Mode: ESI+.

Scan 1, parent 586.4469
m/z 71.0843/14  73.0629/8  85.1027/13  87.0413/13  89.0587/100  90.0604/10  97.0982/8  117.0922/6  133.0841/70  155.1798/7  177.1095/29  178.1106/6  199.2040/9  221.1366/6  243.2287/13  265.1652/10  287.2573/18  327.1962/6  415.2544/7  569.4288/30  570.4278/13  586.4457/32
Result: Tentatively CCCCCCCCCCCOCCOCCOCCOCCOCCOCCOCCOCCOCCO or a related isomer (C29H60O10, [M+NH4]+). Estimated probability 0.67. RT 2.5 min.
Ranked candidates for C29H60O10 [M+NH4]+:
- 0.67 CCCCCCCCCCCOCCOCCOCCOCCOCCOCCOCCOCCOCCO
- 0.33 other
Fragment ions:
- m/z 586.4457 precursor
- m/z 569.4288 C29H61O10+ (NH3 lost)
- m/z 415.2544 C18H39O10+
- m/z 287.2573 C17H35O3+
- m/z 265.1652 C12H25O6+
- m/z 243.2287 C15H31O2+
- m/z 221.1366 C10H21O5+
- m/z 199.2040 C13H27O+
- m/z 155.1798 C11H23+
- m/z 133.0841 C6H13O3+
- m/z 117.0922 C6H13O2+
- m/z 89.0587 C4H9O2+
- m/z 73.0629 C4H9O+
- m/z 71.0843 C5H11+

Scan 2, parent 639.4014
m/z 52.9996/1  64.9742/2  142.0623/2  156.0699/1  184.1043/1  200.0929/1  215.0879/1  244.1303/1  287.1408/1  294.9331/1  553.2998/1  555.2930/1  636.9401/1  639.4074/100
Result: Likely Nonoxynol-9, CCCCCCCCCc1ccc(OCCOCCOCCOCCOCCOCCOCCOCCOCCO)cc1 (C33H60O10, [M+Na]+). This ion alone may not settle the call. Estimated probability 0.77. RT 2.5 min.
Fragment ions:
- m/z 639.4074 precursor
- m/z 553.2998 C27H46NaO10+ (C6H14 lost)
- m/z 215.0879 C8H16NaO5+
- m/z 52.9996 CH2NaO+

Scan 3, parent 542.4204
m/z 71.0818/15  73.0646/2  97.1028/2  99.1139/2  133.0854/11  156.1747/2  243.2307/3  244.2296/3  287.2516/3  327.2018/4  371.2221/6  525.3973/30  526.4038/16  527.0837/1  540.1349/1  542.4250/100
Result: Best ion formula, uncertain: C27H60NO9+. This scan alone may not settle the call. Estimated probability 0.86. RT 2.5 min.
Ranked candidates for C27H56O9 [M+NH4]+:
- 0.31 CCCCCCCCCCCOCCOCCOCCOCCOCCOCCOCCOCCO
- 0.09 CCCCCCCCCCCCOCOCCOCCOCCOCCOCCOCCOCCO
- 0.60 other
Fragment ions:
- m/z 542.4250 precursor
- m/z 525.3973 C27H57O9+ (NH3 lost)
- m/z 327.2018 C14H31O8+
- m/z 243.2307 C15H31O2+
- m/z 156.1747 C10H22N+
- m/z 133.0854 C6H13O3+
- m/z 73.0646 C4H9O+

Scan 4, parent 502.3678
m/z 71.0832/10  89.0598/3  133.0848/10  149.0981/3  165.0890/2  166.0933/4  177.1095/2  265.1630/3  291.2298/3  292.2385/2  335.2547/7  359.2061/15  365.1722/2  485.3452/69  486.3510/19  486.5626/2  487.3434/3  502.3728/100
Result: Ion C27H52NO7+, likely [M+NH4]+ of C27H48O7; structure open. This scan alone may not settle the call. Estimated probability 0.77. RT 2.6 min.
Ranked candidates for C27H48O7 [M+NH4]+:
- 0.36 CCCCCCC(C)(C)c1ccc(OCCOCCOCCOCCOCCOCCO)cc1
- 0.64 other
Fragment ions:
- m/z 502.3728 precursor
- m/z 485.3452 C27H49O7+ (NH3 lost)
- m/z 359.2061 C18H31O7+

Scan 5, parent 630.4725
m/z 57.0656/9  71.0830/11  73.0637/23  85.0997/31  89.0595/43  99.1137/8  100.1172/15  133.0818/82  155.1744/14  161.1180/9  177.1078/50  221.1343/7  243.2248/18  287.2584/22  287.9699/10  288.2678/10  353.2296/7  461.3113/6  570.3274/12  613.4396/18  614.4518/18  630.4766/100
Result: Best ion formula, uncertain: C31H68NO11+. This scan alone may not settle the call. RT 2.5 min.

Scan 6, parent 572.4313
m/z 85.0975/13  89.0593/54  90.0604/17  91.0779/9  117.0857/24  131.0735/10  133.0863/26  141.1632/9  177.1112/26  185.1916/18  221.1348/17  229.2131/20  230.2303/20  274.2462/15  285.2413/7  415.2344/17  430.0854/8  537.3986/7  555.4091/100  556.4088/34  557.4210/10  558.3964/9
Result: Best ion formula, uncertain: C28H62NO10+. Estimated probability 0.64. RT 2.3 min.
Fragment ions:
- m/z 556.4088 C27H58NO10+ (CH4 lost)
- m/z 555.4091 C28H59O10+ (NH3 lost)
- m/z 537.3986 C28H57O9+ (H2O + NH3 lost)
- m/z 285.2413 C17H33O3+
- m/z 177.1112 C8H17O4+
- m/z 141.1632 C10H21+
- m/z 133.0863 C6H13O3+
- m/z 89.0593 C4H9O2+

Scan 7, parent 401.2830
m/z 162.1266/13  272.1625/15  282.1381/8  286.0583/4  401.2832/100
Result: Best ion formula, uncertain: C20H42NaO6+. This ion alone may not settle the call. RT 2.4 min.

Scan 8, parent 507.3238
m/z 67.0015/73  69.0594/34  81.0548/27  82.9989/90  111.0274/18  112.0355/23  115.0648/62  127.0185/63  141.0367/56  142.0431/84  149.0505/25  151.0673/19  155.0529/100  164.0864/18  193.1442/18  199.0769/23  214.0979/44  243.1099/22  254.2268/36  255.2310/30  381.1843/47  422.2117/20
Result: Best ion formula, uncertain: C27H48NaO7+. This ion alone may not settle the call. RT 2.6 min.

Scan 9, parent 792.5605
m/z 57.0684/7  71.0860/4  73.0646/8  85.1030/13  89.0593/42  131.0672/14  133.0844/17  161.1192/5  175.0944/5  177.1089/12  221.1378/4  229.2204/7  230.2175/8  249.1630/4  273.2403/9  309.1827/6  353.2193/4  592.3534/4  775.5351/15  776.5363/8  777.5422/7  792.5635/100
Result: Ion C38H82NO15+, likely [M+NH4]+ of C38H78O15; structure open. Estimated probability 0.86. RT 2.3 min.
Ranked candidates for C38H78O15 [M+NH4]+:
- 0.49 CCCCCCCCCCOCCOCCOCCOCCOCCOCCOCCOCCOCCOCCOCCOCCOCCOCCO
- 0.51 other
Fragment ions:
- m/z 792.5635 precursor
- m/z 776.5363 C37H78NO15+ (CH4 lost)
- m/z 775.5351 C38H79O15+ (NH3 lost)
- m/z 592.3534 C25H54NO14+
- m/z 309.1827 C21H25O2+
- m/z 273.2403 C16H33O3+
- m/z 249.1630 C19H21+
- m/z 221.1378 C10H21O5+
- m/z 175.0944 C8H15O4+
- m/z 133.0844 C6H13O3+
- m/z 89.0593 C4H9O2+
- m/z 73.0646 C4H9O+
- m/z 71.0860 C5H11+
- m/z 57.0684 C4H9+

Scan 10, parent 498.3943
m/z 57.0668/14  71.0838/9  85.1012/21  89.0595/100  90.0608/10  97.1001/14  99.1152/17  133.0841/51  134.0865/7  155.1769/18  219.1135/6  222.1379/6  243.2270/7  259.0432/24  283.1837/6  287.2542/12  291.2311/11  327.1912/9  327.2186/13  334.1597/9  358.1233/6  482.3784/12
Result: Ion C25H56NO8+, likely [M+NH4]+ of C25H52O8; structure open. This scan alone may not settle the call. Estimated probability 0.70. RT 2.5 min.
Ranked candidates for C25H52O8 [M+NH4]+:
- 0.19 CCCCCCCCCCCOCCOCCOCCOCCOCCOCCOCCO
- 0.08 CCCCCCCCCCCCOCC(O)COCCOCCOCCOCCOCCO
- 0.73 other
Fragment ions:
- m/z 133.0841 C6H13O3+
- m/z 99.1152 C7H15+
- m/z 97.1001 C7H13+
- m/z 89.0595 C4H9O2+
- m/z 85.1012 C6H13+
- m/z 71.0838 C5H11+

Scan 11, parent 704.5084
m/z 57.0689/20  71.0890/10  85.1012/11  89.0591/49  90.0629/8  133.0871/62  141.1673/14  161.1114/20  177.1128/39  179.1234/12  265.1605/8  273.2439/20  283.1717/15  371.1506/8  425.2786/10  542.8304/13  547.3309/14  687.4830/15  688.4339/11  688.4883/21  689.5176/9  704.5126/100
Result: Best ion formula, uncertain: C34H74NO13+. Estimated probability 0.58. RT 2.3 min.
Fragment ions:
- m/z 704.5126 precursor
- m/z 688.4883 C33H70NO13+ (CH4 lost)
- m/z 687.4830 C34H71O13+ (NH3 lost)
- m/z 547.3309 C24H51O13+
- m/z 283.1717 C12H27O7+
- m/z 265.1605 C19H21O+
- m/z 177.1128 C8H17O4+
- m/z 89.0591 C4H9O2+
- m/z 85.1012 C6H13+
- m/z 57.0689 C4H9+

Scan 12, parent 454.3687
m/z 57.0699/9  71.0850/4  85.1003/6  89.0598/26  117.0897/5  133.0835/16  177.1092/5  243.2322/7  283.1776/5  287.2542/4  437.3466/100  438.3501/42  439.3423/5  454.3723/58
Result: Ion C23H52NO7+, likely [M+NH4]+ of C23H48O7; structure open. This scan alone may not settle the call. Estimated probability 0.92. RT 2.5 min.
Ranked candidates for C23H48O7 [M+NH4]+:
- 0.19 CCCCCCCCCCCOCCOCCOCCOCCOCCOCCO
- 0.81 other
Fragment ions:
- m/z 454.3723 precursor
- m/z 437.3466 C23H49O7+ (NH3 lost)
- m/z 243.2322 C15H31O2+
- m/z 117.0897 C6H13O2+
- m/z 89.0598 C4H9O2+
- m/z 85.1003 C6H13+
- m/z 57.0699 C4H9+

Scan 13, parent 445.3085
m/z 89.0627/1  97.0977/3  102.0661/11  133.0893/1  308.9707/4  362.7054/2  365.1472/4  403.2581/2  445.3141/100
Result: The ion is C22H46NaO7+. This ion alone may not settle the call. RT 2.4 min.

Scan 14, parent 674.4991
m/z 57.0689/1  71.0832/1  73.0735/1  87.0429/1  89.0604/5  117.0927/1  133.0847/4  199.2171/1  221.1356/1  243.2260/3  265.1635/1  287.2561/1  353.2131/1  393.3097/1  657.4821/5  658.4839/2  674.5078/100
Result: Tentatively CCCCCCCCCCCOCCOCCOCCOCCOCCOCCOCCOCCOCCOCCOCCO or a related isomer (C33H68O12, [M+NH4]+). Estimated probability 0.51. RT 2.4 min.
Ranked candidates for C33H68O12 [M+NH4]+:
- 0.40 CCCCCCCCCCCOCCOCCOCCOCCOCCOCCOCCOCCOCCOCCOCCO
- 0.60 other
Fragment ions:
- m/z 674.5078 precursor
- m/z 657.4821 C33H69O12+ (NH3 lost)
- m/z 287.2561 C17H35O3+
- m/z 265.1635 C12H25O6+
- m/z 221.1356 C10H21O5+
- m/z 133.0847 C6H13O3+
- m/z 89.0604 C4H9O2+
- m/z 87.0429 C4H7O2+
- m/z 57.0689 C4H9+

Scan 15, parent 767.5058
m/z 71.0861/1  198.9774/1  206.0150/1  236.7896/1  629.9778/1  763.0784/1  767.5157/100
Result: Best ion formula, uncertain: C37H76NaO14+. This ion alone may not settle the call. RT 2.4 min.

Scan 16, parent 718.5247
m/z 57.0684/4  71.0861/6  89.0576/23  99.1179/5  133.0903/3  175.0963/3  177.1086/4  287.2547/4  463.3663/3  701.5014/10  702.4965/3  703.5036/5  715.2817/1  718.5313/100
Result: Best ion formula, uncertain: C35H76NO13+. This scan alone may not settle the call. RT 2.4 min.

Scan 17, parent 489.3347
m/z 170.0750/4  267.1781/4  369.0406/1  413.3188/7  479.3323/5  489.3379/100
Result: Tentatively CCCCCCCCCCOCCOCCOCCOCCOCCOCCOCCO or a related isomer (C24H50O8, [M+Na]+). This ion alone may not settle the call. Estimated probability 0.63. RT 2.4 min.
Fragment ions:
- m/z 489.3379 precursor
- m/z 413.3188 C22H46NaO5+ (C2H4O3 lost)
- m/z 267.1781 C12H27O6+

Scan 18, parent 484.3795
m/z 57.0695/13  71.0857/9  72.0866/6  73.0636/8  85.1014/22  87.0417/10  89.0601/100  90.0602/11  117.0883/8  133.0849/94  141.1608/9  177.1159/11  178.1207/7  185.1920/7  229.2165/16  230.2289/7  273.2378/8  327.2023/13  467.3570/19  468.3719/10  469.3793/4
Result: Tentatively CCCCCCCCCCOCCOCCOCCOCCOCCOCCOCCO or a related isomer (C24H50O8, [M+NH4]+). Estimated probability 0.66. RT 2.4 min.
Ranked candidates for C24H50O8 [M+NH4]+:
- 0.66 CCCCCCCCCCOCCOCCOCCOCCOCCOCCOCCO
- 0.34 other
Fragment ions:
- m/z 467.3570 C24H51O8+ (NH3 lost)
- m/z 327.2023 C14H31O8+
- m/z 229.2165 C14H29O2+
- m/z 178.1207 C11H16NO+
- m/z 133.0849 C6H13O3+
- m/z 89.0601 C4H9O2+
- m/z 85.1014 C6H13+
- m/z 73.0636 C4H9O+
- m/z 71.0857 C5H11+
- m/z 57.0695 C4H9+

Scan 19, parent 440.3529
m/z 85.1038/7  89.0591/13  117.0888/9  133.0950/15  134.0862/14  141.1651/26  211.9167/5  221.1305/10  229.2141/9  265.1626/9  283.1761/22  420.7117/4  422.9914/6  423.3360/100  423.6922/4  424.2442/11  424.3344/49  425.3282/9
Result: The ion is C22H50NO7+. This scan alone may not settle the call. Much of the strong signal is not assigned to this ion. RT 2.4 min.

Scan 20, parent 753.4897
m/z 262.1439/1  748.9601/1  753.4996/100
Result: Best ion formula, uncertain: C36H74NaO14+. This ion alone may not settle the call. RT 2.3 min.

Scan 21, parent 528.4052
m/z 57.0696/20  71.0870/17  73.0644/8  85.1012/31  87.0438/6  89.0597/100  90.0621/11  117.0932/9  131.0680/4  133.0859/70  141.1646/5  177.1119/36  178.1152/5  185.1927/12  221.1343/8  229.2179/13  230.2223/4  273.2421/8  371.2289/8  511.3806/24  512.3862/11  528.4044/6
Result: Tentatively CCCCCCCCCCOCCOCCOCCOCCOCCOCCOCCOCCO or a related isomer (C26H54O9, [M+NH4]+). Estimated probability 0.70. RT 2.3 min.
Ranked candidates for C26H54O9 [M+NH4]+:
- 0.70 CCCCCCCCCCOCCOCCOCCOCCOCCOCCOCCOCCO
- 0.30 other
Fragment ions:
- m/z 528.4044 precursor
- m/z 511.3806 C26H55O9+ (NH3 lost)
- m/z 371.2289 C16H35O9+
- m/z 273.2421 C16H33O3+
- m/z 177.1119 C8H17O4+
- m/z 141.1646 C10H21+
- m/z 133.0859 C6H13O3+
- m/z 89.0597 C4H9O2+
- m/z 87.0438 C4H7O2+
- m/z 85.1012 C6H13+
- m/z 73.0644 C4H9O+
- m/z 57.0696 C4H9+

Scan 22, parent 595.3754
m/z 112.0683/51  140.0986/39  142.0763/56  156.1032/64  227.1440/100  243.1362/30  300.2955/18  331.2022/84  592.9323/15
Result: Best ion formula, uncertain: C31H56NaO9+. This ion alone may not settle the call. RT 2.5 min.

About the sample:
Organism or sample type: Antarctic bacteria
Instrument: Agilent QTOF
Preparation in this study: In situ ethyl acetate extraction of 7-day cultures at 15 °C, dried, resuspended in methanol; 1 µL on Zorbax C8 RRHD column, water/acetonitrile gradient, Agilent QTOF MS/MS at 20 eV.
Medium: M1
Treatment: sodium nitroprusside (SNP)
Project: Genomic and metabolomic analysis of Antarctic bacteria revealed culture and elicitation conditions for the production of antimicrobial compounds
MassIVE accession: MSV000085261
